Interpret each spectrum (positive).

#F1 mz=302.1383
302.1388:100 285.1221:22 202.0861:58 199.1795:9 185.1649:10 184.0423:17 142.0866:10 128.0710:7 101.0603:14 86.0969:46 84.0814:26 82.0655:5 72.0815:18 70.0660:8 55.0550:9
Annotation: Tentative composition C17H20NO4+. The call may need more than this one scan. (p = 0.84). Elutes at 0.9 min.
Annotated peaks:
- m/z 302.1388 C17H20NO4+ precursor
- m/z 202.0861 C12H12NO2+
- m/z 142.0866 C7H12NO2+
- m/z 128.0710 C6H10NO2+
- m/z 101.0603 C5H9O2+
- m/z 86.0969 C5H12N+
- m/z 84.0814 C5H10N+
- m/z 82.0655 C5H8N+
- m/z 72.0815 C4H10N+
- m/z 70.0660 C4H8N+
- m/z 55.0550 C4H7+
Ranked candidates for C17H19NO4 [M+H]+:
- 0.11 CC(=O)C(=Cc1ccc2c(c1)OCO2)C(=O)N1CCCCC1 (in silico)
- 0.89 something else

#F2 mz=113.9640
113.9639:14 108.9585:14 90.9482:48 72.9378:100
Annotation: Likely iron adduct ion: FeC2H4NO+. (p = 0.97). Elutes at 1.0 min.

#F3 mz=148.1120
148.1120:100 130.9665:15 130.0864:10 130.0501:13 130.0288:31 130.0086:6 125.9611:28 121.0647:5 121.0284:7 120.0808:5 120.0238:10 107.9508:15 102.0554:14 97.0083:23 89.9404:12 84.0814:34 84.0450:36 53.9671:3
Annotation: Tentative composition C10H14N+. May be an in-source fragment. Much of the strong signal is not assigned to this ion. Elutes at 1.1 min.

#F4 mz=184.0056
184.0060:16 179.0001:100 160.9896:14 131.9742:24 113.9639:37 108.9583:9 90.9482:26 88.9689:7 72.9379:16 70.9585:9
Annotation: Likely inorganic or metal-containing ion. (p = 0.80). Elutes at 1.1 min.

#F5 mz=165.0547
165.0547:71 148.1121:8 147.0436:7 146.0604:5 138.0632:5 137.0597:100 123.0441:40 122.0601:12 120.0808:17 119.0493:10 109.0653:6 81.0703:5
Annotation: Mass differences fit CO to 137.0597, C2H2O to 123.0441. Formula candidates: C9H9O3+ 0.96. Under C9H9O3+: peaks explained: 147.0436 C9H7O2+, 137.0597 C8H9O2+, 123.0441 C7H7O2+, 119.0493 C8H7O+, 109.0653 C7H9O+, 81.0703 C6H9+. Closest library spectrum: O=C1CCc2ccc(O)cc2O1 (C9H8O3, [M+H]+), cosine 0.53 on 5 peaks; too weak to name it. Elutes at 1.1 min.

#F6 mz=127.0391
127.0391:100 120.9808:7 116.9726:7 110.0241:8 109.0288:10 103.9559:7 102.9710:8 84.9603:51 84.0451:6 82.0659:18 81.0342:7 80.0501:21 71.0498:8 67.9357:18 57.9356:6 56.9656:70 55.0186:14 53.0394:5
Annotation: Ion formula C6H7O3+; adduct and structure open. This scan alone may not settle the call. Much of the strong signal is not assigned to this ion. Elutes at 1.1 min.

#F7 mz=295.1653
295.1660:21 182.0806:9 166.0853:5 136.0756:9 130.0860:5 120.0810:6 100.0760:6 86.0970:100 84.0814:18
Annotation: [M+H]+ of C15H22N2O4; a weak lead is H-Leu-Tyr-OH, CC(C)CC(N)C(=O)NC(Cc1ccc(O)cc1)C(=O)O or something close to it. Likely class: Carboxylic acids and derivatives. (p = 0.54). Elutes at 1.1 min.
Annotated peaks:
- m/z 295.1660 C15H23N2O4+ precursor
- m/z 182.0806 C9H12NO3+
- m/z 136.0756 C8H10NO+
- m/z 130.0860 C6H12NO2+
- m/z 120.0810 C8H10N+
- m/z 100.0760 C5H10NO+
- m/z 86.0970 C5H12N+
- m/z 84.0814 C5H10N+
Ranked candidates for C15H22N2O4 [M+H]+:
- 0.54 H-Leu-Tyr-OH, CC(C)CC(N)C(=O)NC(Cc1ccc(O)cc1)C(=O)O
- 0.11 Ile-Tyr, CCC(C)C(N)C(=O)NC(Cc1ccc(O)cc1)C(=O)O
- 0.35 something else

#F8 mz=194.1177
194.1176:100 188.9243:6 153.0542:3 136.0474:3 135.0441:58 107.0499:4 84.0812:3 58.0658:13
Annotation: Tentatively (4-carboxyphenyl)methyl-trimethylazanium, C[N+](C)(C)Cc1ccc(C(=O)O)cc1 (C11H16NO2, [M]+). (p = 0.56). Elutes at 1.1 min.
Annotated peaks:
- m/z 194.1176 C11H16NO2+ precursor
- m/z 135.0441 C8H7O2+
- m/z 107.0499 C7H7O+
- m/z 84.0812 C5H10N+
- m/z 58.0658 C3H8N+
Ranked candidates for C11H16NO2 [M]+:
- 0.56 (4-carboxyphenyl)methyl-trimethylazanium, C[N+](C)(C)Cc1ccc(C(=O)O)cc1
- 0.06 (3-carboxyphenyl)methyl-trimethylazanium, C[N+](C)(C)Cc1cccc(C(=O)O)c1
- 0.38 something else

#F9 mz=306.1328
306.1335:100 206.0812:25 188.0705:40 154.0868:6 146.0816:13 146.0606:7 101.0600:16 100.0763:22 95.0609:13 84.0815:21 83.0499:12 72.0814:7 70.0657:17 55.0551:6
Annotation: Tentative composition C16H20NO5+. (p = 0.70). Elutes at 1.1 min.
Annotated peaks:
- m/z 306.1335 C16H20NO5+ precursor
- m/z 206.0812 C11H12NO3+
- m/z 188.0705 C11H10NO2+
- m/z 154.0868 C8H12NO2+
- m/z 146.0816 C6H12NO3+
- m/z 146.0606 C9H8NO+
- m/z 101.0600 C5H9O2+
- m/z 100.0763 C5H10NO+
- m/z 84.0815 C5H10N+
- m/z 83.0499 C5H7O+
- m/z 72.0814 C4H10N+
- m/z 70.0657 C4H8N+
- m/z 55.0551 C4H7+

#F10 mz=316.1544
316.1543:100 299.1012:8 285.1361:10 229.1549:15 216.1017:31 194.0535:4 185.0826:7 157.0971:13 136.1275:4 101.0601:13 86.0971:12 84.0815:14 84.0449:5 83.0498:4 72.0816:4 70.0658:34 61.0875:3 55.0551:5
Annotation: Ion formula C18H22NO4+; adduct and structure open. This scan alone may not settle the call. (p = 0.96). Elutes at 1.1 min.
Annotated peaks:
- m/z 316.1543 C18H22NO4+ precursor
- m/z 285.1361 C17H19NO3+•
- m/z 216.1017 C13H14NO2+
- m/z 101.0601 C5H9O2+
- m/z 86.0971 C5H12N+
- m/z 84.0815 C5H10N+
- m/z 84.0449 C4H6NO+
- m/z 83.0498 C5H7O+
- m/z 72.0816 C4H10N+
- m/z 70.0658 C4H8N+
- m/z 55.0551 C4H7+

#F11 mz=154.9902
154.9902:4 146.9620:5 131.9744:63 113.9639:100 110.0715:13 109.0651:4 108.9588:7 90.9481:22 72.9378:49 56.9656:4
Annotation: Likely inorganic or metal-containing ion. (p = 0.80). Elutes at 1.2 min.

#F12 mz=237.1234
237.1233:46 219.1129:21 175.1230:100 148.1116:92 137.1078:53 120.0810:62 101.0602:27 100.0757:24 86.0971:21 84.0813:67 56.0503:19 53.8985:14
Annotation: Likely formula C12H16N2O3 ([M+H]+, ion C12H17N2O3+). (p = 0.80). Elutes at 1.2 min.
Annotated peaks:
- m/z 237.1233 C12H17N2O3+ precursor
- m/z 219.1129 C12H15N2O2+
- m/z 175.1230 C11H15N2+
- m/z 148.1116 C10H14N+
- m/z 137.1078 C8H13N2+
- m/z 120.0810 C8H10N+
- m/z 101.0602 C5H9O2+
- m/z 100.0757 C5H10NO+
- m/z 86.0971 C5H12N+
- m/z 84.0813 C5H10N+
- m/z 56.0503 C3H6N+

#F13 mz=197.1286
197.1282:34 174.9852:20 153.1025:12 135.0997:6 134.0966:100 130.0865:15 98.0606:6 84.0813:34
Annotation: [M+H]+ of C10H16N2O2, probably alpha-Amino-1H-pyrrole-1-hexanoic acid, NC(CCCCn1cccc1)C(=O)O. Likely class: Carboxylic acids and derivatives. (p = 0.70). Elutes at 1.2 min.
Annotated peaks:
- m/z 197.1282 C10H17N2O2+ precursor
- m/z 153.1025 C8H13N2O+
- m/z 134.0966 C9H12N+
- m/z 130.0865 C6H12NO2+ from *CCCCC(N)C(=O)O
- m/z 98.0606 C5H8NO+
- m/z 84.0813 C5H10N+
Ranked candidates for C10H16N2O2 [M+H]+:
- 0.70 alpha-Amino-1H-pyrrole-1-hexanoic acid, NC(CCCCn1cccc1)C(=O)O
- 0.30 something else

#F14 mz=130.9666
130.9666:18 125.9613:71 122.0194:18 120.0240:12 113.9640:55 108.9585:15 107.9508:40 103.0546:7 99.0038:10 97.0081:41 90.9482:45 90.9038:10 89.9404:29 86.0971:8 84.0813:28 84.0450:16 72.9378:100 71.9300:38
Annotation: Likely inorganic or metal-containing ion. (p = 0.80). Elutes at 1.3 min.

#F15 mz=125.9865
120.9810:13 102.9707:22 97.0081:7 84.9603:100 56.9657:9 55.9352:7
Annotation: Likely calcium adduct ion: CaC3H4NO2+. (p = 0.65). Elutes at 1.3 min.

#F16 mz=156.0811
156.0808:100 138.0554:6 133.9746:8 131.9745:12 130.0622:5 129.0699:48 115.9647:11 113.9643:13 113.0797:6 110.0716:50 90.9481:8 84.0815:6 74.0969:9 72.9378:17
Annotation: Tentative composition C11H10N+. Elutes at 1.3 min.

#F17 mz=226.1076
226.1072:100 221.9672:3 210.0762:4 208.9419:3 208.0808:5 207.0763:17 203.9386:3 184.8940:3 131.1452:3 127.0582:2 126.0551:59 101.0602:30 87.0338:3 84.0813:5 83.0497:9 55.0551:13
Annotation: Likely formula C11H15NO4 ([M+H]+, ion C11H16NO4+). This scan alone may not settle the call. (p = 0.86). Elutes at 1.4 min.
Annotated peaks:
- m/z 226.1072 C11H16NO4+ precursor
- m/z 210.0762 C10H12NO4+
- m/z 126.0551 C6H8NO2+
- m/z 101.0602 C5H9O2+
- m/z 84.0813 C5H10N+
- m/z 83.0497 C5H7O+
- m/z 55.0551 C4H7+
Ranked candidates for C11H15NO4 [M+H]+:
- 0.15 5-(3-hydroxy-2-methyl-4-oxo-1-pyridinyl)pentanoic acid, Cc1c(O)c(=O)ccn1CCCCC(=O)O
- 0.05 Cc1cc(O)cc(=O)n1CCCCC(=O)O (in silico)
- 0.80 something else

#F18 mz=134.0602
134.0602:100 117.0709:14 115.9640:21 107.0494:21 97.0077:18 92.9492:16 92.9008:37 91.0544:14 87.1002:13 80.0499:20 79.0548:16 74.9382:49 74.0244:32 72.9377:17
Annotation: Tentative composition C8H8NO+. Elutes at 1.4 min.

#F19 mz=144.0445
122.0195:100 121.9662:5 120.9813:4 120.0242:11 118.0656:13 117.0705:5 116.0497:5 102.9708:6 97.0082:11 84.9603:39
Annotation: Tentative composition C9H6NO+. This scan alone may not settle the call. Much of the strong signal is not assigned to this ion. Elutes at 1.4 min.

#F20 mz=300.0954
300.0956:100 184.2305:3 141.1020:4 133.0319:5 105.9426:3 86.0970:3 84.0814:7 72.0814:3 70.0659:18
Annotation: By mass alone: 86.0970 C5H12N+, 84.0814 C5H10N+, 72.0814 C4H10N+. Possible markers: 86.0970 (leucine or isoleucine immonium), 84.0814 (lysine or pipecolate immonium). Elutes at 1.4 min.

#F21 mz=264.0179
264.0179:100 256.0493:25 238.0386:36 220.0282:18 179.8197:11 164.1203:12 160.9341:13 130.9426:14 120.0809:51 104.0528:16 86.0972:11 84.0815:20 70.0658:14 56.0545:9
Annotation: Mass differences fit CO2 to 220.0282. By mass alone: 70.0658 C4H8N+. Possible markers: 70.0658 (proline immonium). Elutes at 1.5 min.

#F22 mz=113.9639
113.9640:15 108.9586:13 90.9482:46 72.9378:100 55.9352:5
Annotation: Likely iron adduct ion: FeC2H4NO+. (p = 0.97). Elutes at 1.5 min.

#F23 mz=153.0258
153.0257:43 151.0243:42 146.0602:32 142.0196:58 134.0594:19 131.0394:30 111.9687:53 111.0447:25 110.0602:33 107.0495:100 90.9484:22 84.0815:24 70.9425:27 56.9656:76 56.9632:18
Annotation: By mass alone: 107.0495 C7H7O+. Elutes at 1.5 min.

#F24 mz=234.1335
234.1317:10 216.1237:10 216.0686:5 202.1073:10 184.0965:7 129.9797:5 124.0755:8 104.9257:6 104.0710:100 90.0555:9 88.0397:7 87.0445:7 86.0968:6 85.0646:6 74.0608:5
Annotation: Tentatively Methyl pantothenate, COC(=O)CCNC(=O)C(O)C(C)(C)CO (C10H19NO5, [M+H]+). Likely class: Carboxylic acids and derivatives. (p = 0.61). Elutes at 1.6 min.
Annotated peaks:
- m/z 234.1317 C10H20NO5+ precursor
- m/z 216.1237 C10H18NO4+
- m/z 202.1073 C9H16NO4+
- m/z 184.0965 C9H14NO3+
- m/z 124.0755 C7H10NO+
- m/z 104.0710 C4H10NO2+
- m/z 90.0555 C3H8NO2+
- m/z 88.0397 C3H6NO2+
- m/z 87.0445 C4H7O2+
- m/z 86.0968 C5H12N+
- m/z 85.0646 C5H9O+
- m/z 74.0608 C3H8NO+
Ranked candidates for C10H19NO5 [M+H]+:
- 0.61 Methyl pantothenate, COC(=O)CCNC(=O)C(O)C(C)(C)CO
- 0.39 something else

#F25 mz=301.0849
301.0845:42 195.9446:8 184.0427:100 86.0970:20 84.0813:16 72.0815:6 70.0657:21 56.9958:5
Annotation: Tentative composition C12H17N2O5S+. (p = 0.79). Elutes at 1.6 min.
Annotated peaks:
- m/z 301.0845 C12H17N2O5S+ precursor
- m/z 184.0427 C8H10NO2S+
- m/z 86.0970 C5H12N+
- m/z 84.0813 C5H10N+
- m/z 72.0815 C4H10N+
- m/z 70.0657 C4H8N+

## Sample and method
Organism: Rattus norvegicus
Instrument: Q Exactive
Material: feces
Time: time point 1
Extract: methanol-water methanol-water (1:1)
Method: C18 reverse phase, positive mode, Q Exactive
Latitude and longitude as deposited: 42.06 N, 87.67 W
Treatment: prebiotic diet (GOS and polydextrose)
Strain: Sprague Dawley
Data set: ONR Primary - Stool and Plasma
Keywords: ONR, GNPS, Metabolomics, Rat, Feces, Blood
